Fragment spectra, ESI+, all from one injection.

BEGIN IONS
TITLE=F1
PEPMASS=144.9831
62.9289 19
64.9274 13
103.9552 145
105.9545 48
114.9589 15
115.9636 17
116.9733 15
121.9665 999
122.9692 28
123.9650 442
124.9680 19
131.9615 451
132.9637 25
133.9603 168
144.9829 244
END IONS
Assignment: Reads as inorganic or metal-containing ion. (p = 0.80). Observed at 17.6 min.

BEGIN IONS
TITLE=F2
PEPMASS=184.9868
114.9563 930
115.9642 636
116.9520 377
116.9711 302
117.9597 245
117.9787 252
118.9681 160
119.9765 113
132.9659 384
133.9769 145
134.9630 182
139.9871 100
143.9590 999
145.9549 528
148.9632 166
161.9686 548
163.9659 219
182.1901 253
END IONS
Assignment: Reads as inorganic or metal-containing ion. (p = 0.80). Observed at 17.8 min.

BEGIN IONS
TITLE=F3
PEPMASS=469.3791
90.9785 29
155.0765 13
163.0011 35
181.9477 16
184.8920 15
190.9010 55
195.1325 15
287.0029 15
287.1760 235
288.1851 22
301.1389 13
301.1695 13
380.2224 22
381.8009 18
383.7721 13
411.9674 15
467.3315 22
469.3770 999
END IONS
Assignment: Best ion formula, uncertain: C26H55NaO3P+. (p = 0.60). Observed at 17.8 min.
Ranked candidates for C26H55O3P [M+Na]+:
  0.40 ditridecyl hydrogen phosphite, CCCCCCCCCCCCCOP(O)OCCCCCCCCCCCCC
  0.60 something else
Peak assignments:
  469.3770: C26H55NaO3P+ (precursor)
  287.1760: C13H29NaO3P+

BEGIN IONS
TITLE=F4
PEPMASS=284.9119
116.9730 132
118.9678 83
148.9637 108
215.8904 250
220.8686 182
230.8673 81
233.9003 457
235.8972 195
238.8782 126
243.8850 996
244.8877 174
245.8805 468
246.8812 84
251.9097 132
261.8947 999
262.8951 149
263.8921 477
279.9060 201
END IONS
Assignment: Reads as inorganic or metal-containing ion. (p = 0.80). Observed at 17.9 min.

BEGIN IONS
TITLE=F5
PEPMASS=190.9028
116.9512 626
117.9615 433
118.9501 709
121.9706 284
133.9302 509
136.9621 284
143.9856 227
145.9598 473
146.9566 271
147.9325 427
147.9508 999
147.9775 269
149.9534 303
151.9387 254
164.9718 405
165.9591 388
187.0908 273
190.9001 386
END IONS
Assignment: Reads as inorganic or metal-containing ion. A better scan would help confirm this. (p = 0.76). Observed at 18.1 min.

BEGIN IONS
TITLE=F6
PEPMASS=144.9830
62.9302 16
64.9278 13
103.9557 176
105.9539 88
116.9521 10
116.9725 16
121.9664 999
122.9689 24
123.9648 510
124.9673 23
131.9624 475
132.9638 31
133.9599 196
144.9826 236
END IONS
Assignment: Reads as inorganic or metal-containing ion. (p = 0.80). Observed at 18.2 min.

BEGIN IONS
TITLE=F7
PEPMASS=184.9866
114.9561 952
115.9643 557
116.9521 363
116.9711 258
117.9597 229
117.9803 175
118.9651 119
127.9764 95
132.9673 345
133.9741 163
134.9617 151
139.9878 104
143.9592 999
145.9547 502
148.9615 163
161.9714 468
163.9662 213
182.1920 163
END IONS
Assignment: Reads as inorganic or metal-containing ion. (p = 0.80). Observed at 18.2 min.

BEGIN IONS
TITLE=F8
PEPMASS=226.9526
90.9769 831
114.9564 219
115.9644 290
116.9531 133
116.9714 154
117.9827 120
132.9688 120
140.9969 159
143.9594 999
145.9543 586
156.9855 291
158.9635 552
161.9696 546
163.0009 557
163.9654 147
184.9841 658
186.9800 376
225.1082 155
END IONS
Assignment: Reads as inorganic or metal-containing ion. (p = 0.80). Observed at 18.5 min.

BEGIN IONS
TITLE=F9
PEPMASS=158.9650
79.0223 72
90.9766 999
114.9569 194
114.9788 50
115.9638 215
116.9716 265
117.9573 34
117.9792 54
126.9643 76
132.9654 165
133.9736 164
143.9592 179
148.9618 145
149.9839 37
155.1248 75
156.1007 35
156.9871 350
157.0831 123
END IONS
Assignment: Reads as inorganic or metal-containing ion. (p = 0.80). Observed at 18.5 min.

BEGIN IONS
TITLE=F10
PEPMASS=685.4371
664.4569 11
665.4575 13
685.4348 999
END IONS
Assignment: Ion formula C42H63NaO4P+; adduct and structure open. A better scan would help confirm this. Observed at 18.7 min.

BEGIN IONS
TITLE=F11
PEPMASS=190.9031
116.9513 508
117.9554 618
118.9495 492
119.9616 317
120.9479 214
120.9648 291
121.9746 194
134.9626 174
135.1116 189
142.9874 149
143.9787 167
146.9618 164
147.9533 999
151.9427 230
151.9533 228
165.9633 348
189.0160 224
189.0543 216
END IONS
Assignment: Reads as inorganic or metal-containing ion. A better scan would help confirm this. (p = 0.76). Observed at 18.7 min.

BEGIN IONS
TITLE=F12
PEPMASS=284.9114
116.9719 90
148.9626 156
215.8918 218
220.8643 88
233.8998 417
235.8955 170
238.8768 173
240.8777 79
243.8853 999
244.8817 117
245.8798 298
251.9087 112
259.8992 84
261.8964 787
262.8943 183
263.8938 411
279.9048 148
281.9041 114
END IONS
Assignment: Reads as inorganic or metal-containing ion. (p = 0.80). Observed at 18.8 min.

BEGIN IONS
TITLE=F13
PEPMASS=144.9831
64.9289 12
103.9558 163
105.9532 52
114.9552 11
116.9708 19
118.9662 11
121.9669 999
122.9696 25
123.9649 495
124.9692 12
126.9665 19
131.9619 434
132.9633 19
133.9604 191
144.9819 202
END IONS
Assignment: Reads as inorganic or metal-containing ion. (p = 0.80). Observed at 18.8 min.

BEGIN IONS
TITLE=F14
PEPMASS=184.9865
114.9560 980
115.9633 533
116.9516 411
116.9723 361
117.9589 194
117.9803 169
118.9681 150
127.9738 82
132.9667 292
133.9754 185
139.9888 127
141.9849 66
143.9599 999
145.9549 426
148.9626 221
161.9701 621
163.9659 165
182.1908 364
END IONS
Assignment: Reads as inorganic or metal-containing ion. (p = 0.80). Observed at 18.9 min.

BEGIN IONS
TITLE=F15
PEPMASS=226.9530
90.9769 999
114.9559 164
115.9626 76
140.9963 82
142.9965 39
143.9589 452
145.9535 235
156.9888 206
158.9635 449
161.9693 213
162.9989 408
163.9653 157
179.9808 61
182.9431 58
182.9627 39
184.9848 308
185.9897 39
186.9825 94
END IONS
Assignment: Reads as inorganic or metal-containing ion. A better scan would help confirm this. (p = 0.78). Observed at 18.9 min.

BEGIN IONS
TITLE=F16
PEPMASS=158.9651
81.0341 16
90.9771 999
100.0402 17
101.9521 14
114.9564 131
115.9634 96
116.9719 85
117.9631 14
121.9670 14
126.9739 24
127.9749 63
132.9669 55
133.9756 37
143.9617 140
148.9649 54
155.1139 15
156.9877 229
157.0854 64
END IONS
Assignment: Reads as inorganic or metal-containing ion. (p = 0.80). Observed at 19.2 min.

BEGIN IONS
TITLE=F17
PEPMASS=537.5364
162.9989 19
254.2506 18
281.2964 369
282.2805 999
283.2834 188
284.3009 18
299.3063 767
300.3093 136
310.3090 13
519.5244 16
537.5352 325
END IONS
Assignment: Tentatively N-[2-(hexadecanoylamino)ethyl]hexadecanamide, CCCCCCCCCCCCCCCC(=O)NCCNC(=O)CCCCCCCCCCCCCCC or a related isomer (C34H68N2O2, [M+H]+). Likely class: Fatty Acyls. (p = 0.68). Observed at 19.3 min.
Ranked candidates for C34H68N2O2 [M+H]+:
  0.68 N-[2-(hexadecanoylamino)ethyl]hexadecanamide, CCCCCCCCCCCCCCCC(=O)NCCNC(=O)CCCCCCCCCCCCCCC
  0.32 something else
Peak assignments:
  537.5352: C34H69N2O2+ (precursor)
  299.3063: C18H39N2O+
  282.2805: C18H36NO+
  281.2964: C18H37N2+

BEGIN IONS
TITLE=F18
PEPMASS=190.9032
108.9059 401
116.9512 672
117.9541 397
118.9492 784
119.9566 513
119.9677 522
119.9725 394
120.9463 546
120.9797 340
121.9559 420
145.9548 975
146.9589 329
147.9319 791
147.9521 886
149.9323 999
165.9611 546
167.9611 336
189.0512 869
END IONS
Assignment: Reads as inorganic or metal-containing ion. A better scan would help confirm this. (p = 0.78). Observed at 19.4 min.

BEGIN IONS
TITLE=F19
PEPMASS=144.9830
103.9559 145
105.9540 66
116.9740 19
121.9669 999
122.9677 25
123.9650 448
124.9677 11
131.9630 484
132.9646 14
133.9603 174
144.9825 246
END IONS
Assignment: Reads as inorganic or metal-containing ion. (p = 0.80). Observed at 19.7 min.

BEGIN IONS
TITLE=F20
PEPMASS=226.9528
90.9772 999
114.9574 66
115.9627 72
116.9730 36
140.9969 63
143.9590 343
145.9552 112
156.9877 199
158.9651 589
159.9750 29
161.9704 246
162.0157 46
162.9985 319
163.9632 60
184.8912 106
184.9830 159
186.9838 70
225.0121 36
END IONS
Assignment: Reads as inorganic or metal-containing ion. A better scan would help confirm this. (p = 0.78). Observed at 19.8 min.

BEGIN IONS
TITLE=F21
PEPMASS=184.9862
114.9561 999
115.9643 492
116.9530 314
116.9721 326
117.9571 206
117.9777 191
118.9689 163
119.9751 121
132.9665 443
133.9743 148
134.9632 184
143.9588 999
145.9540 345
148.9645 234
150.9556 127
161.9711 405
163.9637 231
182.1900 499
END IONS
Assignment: Reads as inorganic or metal-containing ion. (p = 0.80). Observed at 19.8 min.

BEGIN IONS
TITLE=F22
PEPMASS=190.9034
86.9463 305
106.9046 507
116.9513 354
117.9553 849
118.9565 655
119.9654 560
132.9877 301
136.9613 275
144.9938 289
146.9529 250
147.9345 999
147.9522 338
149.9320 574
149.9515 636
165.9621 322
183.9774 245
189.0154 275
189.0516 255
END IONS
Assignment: Reads as inorganic or metal-containing ion. A better scan would help confirm this. (p = 0.78). Observed at 19.8 min.

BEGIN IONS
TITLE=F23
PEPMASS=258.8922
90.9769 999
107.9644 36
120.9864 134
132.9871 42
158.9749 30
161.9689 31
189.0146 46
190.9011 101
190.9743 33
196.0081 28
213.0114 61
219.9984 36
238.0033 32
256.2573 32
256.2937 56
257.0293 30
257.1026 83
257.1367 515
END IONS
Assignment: Reads as inorganic or metal-containing ion. (p = 0.80). Observed at 19.8 min.

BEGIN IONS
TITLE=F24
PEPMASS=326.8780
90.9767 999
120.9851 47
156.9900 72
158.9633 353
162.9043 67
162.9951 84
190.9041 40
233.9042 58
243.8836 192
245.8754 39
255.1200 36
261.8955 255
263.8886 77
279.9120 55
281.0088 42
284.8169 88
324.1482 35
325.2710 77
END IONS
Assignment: Probably not a sample metabolite as such: salt cluster ion, C2H6O6Cl2Na4K+. A better scan would help confirm this. (p = 0.95). Observed at 19.8 min.

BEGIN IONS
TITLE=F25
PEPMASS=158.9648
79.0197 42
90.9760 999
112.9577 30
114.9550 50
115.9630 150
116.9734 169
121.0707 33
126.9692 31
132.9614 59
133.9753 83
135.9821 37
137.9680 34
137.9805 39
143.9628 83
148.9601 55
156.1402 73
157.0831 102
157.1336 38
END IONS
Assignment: Reads as inorganic or metal-containing ion. A better scan would help confirm this. (p = 0.62). Observed at 19.8 min.

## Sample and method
Acquired on: Maxis II HD Bruker q-TOF
Material: NIH natural products library plate 15
Method: filtering window 7 Da
Project: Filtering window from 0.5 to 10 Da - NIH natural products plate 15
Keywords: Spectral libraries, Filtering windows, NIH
